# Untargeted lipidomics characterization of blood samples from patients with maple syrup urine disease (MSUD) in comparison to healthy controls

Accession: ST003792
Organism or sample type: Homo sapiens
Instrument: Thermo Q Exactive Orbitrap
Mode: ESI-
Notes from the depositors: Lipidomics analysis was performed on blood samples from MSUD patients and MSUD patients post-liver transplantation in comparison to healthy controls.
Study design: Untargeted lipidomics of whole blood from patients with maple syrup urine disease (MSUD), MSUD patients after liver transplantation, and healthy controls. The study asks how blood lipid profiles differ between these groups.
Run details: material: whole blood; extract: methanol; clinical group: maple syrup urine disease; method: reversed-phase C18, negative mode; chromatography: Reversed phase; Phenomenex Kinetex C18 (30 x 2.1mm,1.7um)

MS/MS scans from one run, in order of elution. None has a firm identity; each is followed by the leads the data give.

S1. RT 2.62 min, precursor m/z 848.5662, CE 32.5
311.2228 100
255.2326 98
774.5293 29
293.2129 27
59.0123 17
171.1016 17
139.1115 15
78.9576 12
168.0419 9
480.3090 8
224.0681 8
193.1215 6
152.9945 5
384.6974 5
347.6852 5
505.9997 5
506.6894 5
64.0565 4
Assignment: Composition C44H83NO12P-; not identified further. Class: Glycerophospholipids.
Annotated peaks: 774.5293 = C41H77NO10P- loss of C3H6O2 | 480.3090 = C23H47NO7P- | 311.2228 = C18H31O4- | 293.2129 = C18H29O3- | 255.2326 = C16H31O2- | 224.0681 = C7H15NO5P- | 171.1016 = C9H15O3-

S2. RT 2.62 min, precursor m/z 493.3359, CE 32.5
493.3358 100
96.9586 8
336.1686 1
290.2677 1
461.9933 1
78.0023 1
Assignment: Ion formula probably C29H49O4S-.

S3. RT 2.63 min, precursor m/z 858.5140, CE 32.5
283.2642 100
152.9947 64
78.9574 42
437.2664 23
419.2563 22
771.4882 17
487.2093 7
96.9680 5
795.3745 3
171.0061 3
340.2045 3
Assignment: Ion formula probably C44H77NO13P-.
Annotated peaks: 487.2093 = C23H36O9P- | 437.2664 = C21H42O7P- | 419.2563 = C21H40O6P- | 283.2642 = C18H35O2- | 152.9947 = C3H6O5P-

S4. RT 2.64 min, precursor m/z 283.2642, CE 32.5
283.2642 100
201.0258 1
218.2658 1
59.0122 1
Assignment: Ion formula probably C18H35O2-. May be an in-source fragment.

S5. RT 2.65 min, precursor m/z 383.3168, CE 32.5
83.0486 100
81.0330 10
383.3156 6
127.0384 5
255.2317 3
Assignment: Ion C23H43O4-, likely [M-H]- of C23H44O4; structure open. Much of the strong signal is not assigned to this ion.

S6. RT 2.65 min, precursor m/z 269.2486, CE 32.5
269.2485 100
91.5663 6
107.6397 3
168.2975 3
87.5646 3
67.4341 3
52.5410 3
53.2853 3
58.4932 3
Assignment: Ion formula probably C17H33O2-. A better scan would help confirm this.

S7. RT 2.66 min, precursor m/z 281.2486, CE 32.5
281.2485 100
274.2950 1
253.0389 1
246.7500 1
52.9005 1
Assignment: Ion formula probably C18H33O2-. May be an in-source fragment.

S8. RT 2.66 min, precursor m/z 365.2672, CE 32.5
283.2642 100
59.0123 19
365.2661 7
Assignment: Ion formula probably C20H38NaO4-. This ion alone may not settle the call.
Annotated peaks: 365.2661 = C20H38NaO4- (precursor) | 283.2642 = C18H35O2- loss of C2H3NaO2

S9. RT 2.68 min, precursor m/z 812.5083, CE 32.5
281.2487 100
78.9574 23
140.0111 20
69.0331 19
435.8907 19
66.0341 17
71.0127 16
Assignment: Ion formula probably C43H75NO11P-.
Annotated peaks: 281.2487 = C18H33O2- | 140.0111 = C2H7NO4P- | 66.0341 = C4H4N-

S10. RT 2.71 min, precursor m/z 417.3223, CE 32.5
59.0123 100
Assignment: Ion formula probably C23H45O6-. Much of the strong signal is not assigned to this ion.

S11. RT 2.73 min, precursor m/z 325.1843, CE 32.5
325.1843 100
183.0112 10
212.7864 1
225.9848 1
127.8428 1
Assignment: Ion formula probably C18H29O3S-.
Ranked candidates for C18H30O3S [M-H]-: 0.30 Dodecylbenzenesulfonic acid, CCCCCCCCCCCCc1ccc(S(=O)(=O)O)cc1 | 0.70 not listed
Annotated peaks: 325.1843 = C18H29O3S- (precursor) | 183.0112 = C8H7O3S-

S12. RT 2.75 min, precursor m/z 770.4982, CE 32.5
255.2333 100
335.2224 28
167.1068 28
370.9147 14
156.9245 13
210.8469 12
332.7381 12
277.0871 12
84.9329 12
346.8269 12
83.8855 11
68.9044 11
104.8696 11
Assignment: Ion formula probably C41H73NO10P-.
Annotated peaks: 335.2224 = C20H31O4- | 277.0871 = C18H13O3- | 255.2333 = C16H31O2- | 167.1068 = C10H15O2-

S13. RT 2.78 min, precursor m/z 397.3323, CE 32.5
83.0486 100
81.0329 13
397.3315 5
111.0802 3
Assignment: Ion C24H45O4-, likely [M-H]- of C24H46O4; structure open. Much of the strong signal is not assigned to this ion.

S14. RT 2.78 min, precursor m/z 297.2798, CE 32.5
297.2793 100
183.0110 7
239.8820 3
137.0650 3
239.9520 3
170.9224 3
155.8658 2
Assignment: Ion formula probably C19H37O2-. The spectrum may be mixed.

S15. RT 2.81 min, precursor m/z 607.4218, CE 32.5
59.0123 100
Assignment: Ion formula probably C35H59O8-. A better scan would help confirm this. Much of the strong signal is not assigned to this ion.

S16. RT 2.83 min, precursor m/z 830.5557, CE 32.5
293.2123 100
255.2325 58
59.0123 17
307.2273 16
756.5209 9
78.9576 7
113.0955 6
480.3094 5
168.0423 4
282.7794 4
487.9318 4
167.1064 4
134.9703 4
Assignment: Ion formula probably C44H81NO11P-.
Annotated peaks: 480.3094 = C23H47NO7P- | 307.2273 = C19H31O3- | 293.2123 = C18H29O3- | 255.2325 = C16H31O2- | 168.0423 = C4H11NO4P-

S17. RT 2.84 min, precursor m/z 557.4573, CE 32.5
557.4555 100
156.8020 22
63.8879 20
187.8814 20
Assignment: Ion formula probably C36H61O4-. A better scan would help confirm this.

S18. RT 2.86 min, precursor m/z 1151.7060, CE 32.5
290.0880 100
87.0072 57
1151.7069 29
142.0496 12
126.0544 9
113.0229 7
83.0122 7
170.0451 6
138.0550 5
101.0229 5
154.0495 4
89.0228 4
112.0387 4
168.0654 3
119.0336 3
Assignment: Ion C57H103N2O21-, likely [M-H]- of C57H104N2O21; structure open. Class: Sphingolipids.
Ranked candidates for C57H104N2O21 [M-H]-: 0.30 GM3 d18:1/16:0, CCCCCCCCCCCCCC=CC(O)C(COC1OC(CO)C(OC2OC(CO)C(O)C(OC3(C(=O)O)CC(O)C(NC(C)=O)C(C(O)C(O)CO)O3)C2O)C(O)C1O)NC(=O)CCCCCCCCCCCCCCC | 0.10 GM3 d20:1/14:0, CCCCCCCCCCCCCCCC=CC(O)C(COC1OC(CO)C(OC2OC(CO)C(O)C(OC3(C(=O)O)CC(O)C(NC(C)=O)C(C(O)C(O)CO)O3)C2O)C(O)C1O)NC(=O)CCCCCCCCCCCCC | 0.03 CCCCCCCCCCCCCCC=CC(O)C(COC1OC(CO)C(OC2OC(CO)C(O)C(OC3(C(=O)O)CC(O)C(NC(C)=O)C(C(O)C(O)CO)O3)C2O)C(O)C1O)NC(=O)CCCCCCCCCCCCCC | 0.03 CCCCCCCCCC=CC(O)C(COC1OC(CO)C(OC2OC(CO)C(O)C(OC3(C(=O)O)CC(O)C(NC(C)=O)C(C(O)C(O)CO)O3)C2O)C(O)C1O)NC(=O)CCCCCCCCCCCCCCCCCCC | 0.54 not listed
Annotated peaks: 1151.7069 = C57H103N2O21- (precursor) | 290.0880 = C11H16NO8- | 170.0451 = C7H8NO4- | 138.0550 = C7H8NO2-

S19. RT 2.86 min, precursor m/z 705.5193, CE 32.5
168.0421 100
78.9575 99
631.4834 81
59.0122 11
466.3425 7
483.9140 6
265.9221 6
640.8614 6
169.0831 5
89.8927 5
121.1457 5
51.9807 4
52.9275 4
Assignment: Composition C37H74N2O8P-; not identified further.

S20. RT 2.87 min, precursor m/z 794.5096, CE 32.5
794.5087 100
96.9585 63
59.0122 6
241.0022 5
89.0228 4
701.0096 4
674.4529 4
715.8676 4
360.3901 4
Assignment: Ion formula probably C40H76NO12S-.

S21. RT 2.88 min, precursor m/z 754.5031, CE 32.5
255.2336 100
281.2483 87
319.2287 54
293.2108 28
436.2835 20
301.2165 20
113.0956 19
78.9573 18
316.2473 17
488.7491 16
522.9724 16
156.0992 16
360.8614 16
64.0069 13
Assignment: Probably PE 36:4;O, C41H74NO9P, as [M-H]-.
Annotated peaks: 436.2835 = C21H43NO6P- | 301.2165 = C20H29O2- | 281.2483 = C18H33O2- | 255.2336 = C16H31O2-

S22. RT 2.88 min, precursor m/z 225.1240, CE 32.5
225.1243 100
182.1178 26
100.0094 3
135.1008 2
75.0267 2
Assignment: Ion C11H17N2O3-, likely [M-H]- of C11H18N2O3; structure open. Class: Diazines. A better scan would help confirm this.
Ranked candidates for C11H18N2O3 [M-H]-: 0.24 pentobarbital, CCCC(C)C1(CC)C(=O)NC(=O)NC1=O | 0.20 Amobarbital, CCC1(CCC(C)C)C(=O)N=C(O)NC1=O | 0.04 5-ethyl-5-pentan-3-yl-1,3-diazinane-2,4,6-trione, CCC(CC)C1(CC)C(=O)NC(=O)NC1=O | 0.03 5-ethyl-5-(2-methylbutyl)-1,3-diazinane-2,4,6-trione, CCC(C)CC1(CC)C(=O)NC(=O)NC1=O | 0.49 not listed
Annotated peaks: 225.1243 = C11H17N2O3- (precursor) | 182.1178 = C10H16NO2- loss of HNCO

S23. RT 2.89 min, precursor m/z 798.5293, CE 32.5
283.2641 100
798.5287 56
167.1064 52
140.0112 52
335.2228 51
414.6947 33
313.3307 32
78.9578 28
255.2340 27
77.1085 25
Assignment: Ion formula probably C43H77NO10P-.
Annotated peaks: 798.5287 = C43H77NO10P- (precursor) | 335.2228 = C20H31O4- | 283.2641 = C18H35O2- | 140.0112 = C2H7NO4P-

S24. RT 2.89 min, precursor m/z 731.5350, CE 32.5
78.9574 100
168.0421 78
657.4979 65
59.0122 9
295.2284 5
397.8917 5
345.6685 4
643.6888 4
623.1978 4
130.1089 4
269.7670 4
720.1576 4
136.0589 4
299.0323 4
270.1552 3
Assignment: Composition C39H76N2O8P-; not identified further. Class: Sphingolipids.
Annotated peaks: 657.4979 = C36H70N2O6P- loss of C3H6O2 | 295.2284 = C18H31O3- | 168.0421 = C4H11NO4P-

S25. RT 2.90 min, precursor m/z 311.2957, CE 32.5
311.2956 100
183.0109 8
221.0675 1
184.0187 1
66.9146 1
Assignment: Ion formula probably C20H39O2-.
